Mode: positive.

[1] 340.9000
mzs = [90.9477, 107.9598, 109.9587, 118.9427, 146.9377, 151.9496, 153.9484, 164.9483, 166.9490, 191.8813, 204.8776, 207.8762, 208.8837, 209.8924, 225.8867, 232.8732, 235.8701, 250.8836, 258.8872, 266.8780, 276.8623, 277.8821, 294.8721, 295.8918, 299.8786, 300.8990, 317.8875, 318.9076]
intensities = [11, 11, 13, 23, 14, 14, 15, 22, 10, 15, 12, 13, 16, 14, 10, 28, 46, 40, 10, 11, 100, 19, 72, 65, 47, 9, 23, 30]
Likely inorganic or metal-containing ion. Estimated probability 0.80. Elutes at 713 s.

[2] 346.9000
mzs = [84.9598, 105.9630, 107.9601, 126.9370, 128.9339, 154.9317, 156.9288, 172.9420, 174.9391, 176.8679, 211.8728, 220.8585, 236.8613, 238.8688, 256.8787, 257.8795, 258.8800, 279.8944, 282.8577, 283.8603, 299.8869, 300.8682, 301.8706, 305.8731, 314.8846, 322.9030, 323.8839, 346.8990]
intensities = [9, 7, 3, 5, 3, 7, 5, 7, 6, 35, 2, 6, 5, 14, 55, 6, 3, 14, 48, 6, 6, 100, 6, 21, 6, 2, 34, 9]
Likely inorganic or metal-containing ion. Estimated probability 0.80. Elutes at 713 s.

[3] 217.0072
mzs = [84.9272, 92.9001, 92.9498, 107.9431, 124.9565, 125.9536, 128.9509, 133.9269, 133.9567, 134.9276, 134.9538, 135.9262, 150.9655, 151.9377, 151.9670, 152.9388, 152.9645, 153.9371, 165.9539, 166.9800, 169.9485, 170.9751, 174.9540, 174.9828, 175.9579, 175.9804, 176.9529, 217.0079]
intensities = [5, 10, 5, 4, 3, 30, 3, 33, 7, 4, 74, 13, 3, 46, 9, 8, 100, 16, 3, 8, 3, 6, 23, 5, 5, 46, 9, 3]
Likely inorganic or metal-containing ion. Estimated probability 0.80. Elutes at 716 s.

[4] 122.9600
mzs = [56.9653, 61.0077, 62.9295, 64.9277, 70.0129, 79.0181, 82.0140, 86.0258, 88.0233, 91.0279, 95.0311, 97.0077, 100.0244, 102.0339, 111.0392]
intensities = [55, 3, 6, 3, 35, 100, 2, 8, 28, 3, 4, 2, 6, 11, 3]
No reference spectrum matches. No formula scored well. Elutes at 738 s.

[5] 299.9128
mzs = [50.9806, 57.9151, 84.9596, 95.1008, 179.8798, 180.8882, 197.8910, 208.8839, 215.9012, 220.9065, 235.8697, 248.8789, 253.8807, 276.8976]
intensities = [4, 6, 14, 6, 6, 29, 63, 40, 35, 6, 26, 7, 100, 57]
Likely inorganic or metal-containing ion. Estimated probability 0.80. Elutes at 747 s.

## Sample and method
Organism or sample type: Mus musculus
Acquired on: Q Exactive
Extract: methanol-water (4:1)
Treatment: sleep deprivation
Method: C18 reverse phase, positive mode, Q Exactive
Strain: C57BL/6N
Material: serum
Data set: ONR Primary - plasma
